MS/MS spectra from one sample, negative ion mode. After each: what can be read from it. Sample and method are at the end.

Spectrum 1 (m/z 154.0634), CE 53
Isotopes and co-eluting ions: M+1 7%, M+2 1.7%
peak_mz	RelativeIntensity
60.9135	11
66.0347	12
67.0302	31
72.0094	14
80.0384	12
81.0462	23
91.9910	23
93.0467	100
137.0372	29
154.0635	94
Losses from the precursor: NH3 to 137.0372. Fragments with one fitting formula: 81.0462 C4H5N2-, 72.0094 C2H2NO2-, 67.0302 C3H3N2-, 66.0347 C4H4N-. Formula: undetermined. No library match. It comes off at 16.0 min.

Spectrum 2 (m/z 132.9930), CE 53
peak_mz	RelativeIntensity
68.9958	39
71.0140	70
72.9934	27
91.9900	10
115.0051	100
Fragments with one fitting formula: 71.0140 C3H3O2-. Formula: undetermined. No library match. The spectrum may be mixed. It comes off at 16.0 min.

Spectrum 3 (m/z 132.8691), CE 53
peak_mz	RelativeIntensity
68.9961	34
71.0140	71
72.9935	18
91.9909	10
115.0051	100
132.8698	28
Formula: undetermined. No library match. The spectrum may be mixed. It comes off at 16.0 min.

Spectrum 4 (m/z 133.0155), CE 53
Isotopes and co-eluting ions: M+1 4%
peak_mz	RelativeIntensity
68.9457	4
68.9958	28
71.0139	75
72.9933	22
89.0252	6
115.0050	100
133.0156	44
Ion formula probably C5HN4O-. This scan alone may not settle the call. It comes off at 16.1 min.

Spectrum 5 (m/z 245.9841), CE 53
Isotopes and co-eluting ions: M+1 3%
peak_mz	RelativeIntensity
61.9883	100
Ranked ion formulas (unconfirmed): C4H9NO7PS- 0.18. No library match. It comes off at 16.1 min.

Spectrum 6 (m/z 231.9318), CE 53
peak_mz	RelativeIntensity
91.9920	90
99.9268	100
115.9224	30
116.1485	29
Likely inorganic or metal-containing ion. This scan alone may not settle the call. It comes off at 16.1 min.

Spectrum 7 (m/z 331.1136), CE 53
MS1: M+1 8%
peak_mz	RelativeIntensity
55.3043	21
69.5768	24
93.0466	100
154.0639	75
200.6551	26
Ion formula probably C12H16N6NaO4-. This ion alone may not settle the call. It comes off at 16.1 min.

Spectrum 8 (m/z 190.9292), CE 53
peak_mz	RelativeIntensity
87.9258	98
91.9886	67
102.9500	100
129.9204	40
Likely inorganic or metal-containing ion. It comes off at 16.2 min.

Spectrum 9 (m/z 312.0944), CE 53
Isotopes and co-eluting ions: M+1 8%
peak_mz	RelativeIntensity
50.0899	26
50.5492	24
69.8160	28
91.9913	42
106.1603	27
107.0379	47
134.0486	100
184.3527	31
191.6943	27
Tentatively Adenosine, Nc1ncnc2c1ncn2C1OC(CO)C(O)C1O (C10H13N5O4, [M+HCOO]-). It comes off at 16.2 min.
Candidates for C10H13N5O4 [M+HCOO]-, with the chance of each: Adenosine, Nc1ncnc2c1ncn2C1OC(CO)C(O)C1O (68%); none of these (32%)

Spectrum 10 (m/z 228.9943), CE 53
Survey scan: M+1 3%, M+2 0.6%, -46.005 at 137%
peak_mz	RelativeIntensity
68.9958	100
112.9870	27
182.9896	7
Fragment formulas: 182.9896 C3HF6O2-, 68.9958 CF3-. Ion formula probably C4H3F6O4-. It comes off at 16.2 min.

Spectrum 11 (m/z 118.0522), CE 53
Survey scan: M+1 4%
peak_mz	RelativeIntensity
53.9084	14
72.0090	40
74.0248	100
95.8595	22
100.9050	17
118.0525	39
Fragments with one fitting formula: 74.0248 C2H4NO2-, 72.0090 C2H2NO2-. Formula: undetermined. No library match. It comes off at 16.2 min.

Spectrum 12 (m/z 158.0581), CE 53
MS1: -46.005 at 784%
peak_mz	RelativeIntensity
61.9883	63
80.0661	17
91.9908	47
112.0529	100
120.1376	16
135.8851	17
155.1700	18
Losses from the precursor: CH2O2 to 112.0529. Ion formula probably C3H13NO4P-. It comes off at 16.2 min.

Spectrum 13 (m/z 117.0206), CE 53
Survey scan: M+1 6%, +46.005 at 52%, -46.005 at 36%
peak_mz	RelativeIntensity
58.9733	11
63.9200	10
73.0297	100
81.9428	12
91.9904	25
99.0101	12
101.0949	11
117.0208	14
Losses from the precursor: H2O to 99.0101, CO2 to 73.0297. Fragments with one fitting formula: 73.0297 C3H5O2-. Formula: undetermined. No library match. It comes off at 16.3 min.

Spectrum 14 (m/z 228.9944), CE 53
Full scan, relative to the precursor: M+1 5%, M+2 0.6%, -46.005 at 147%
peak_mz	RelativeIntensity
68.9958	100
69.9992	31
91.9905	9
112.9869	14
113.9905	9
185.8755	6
Ion formula C4H3F6O4-; adduct and structure open. Likely class: Organooxygen compounds. This scan alone may not settle the call. It comes off at 16.3 min.

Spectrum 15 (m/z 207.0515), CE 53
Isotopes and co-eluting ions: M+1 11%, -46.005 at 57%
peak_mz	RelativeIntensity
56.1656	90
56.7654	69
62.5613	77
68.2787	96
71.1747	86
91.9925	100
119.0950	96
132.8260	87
Ion formula C7H11O7-; adduct and structure open. This scan alone may not settle the call. Much of the strong signal is not assigned to this ion. It comes off at 16.3 min.

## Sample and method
Instrument: Thermo Q Exactive Orbitrap
Run type: pooled QC
Sample: sample source: Quality Control; chromatography: HILIC; Merck SeQuant ZIC-HILIC (150 x 2.1 mm, 5 µm); treatment group: Quality Control; material: Duodenum
Title: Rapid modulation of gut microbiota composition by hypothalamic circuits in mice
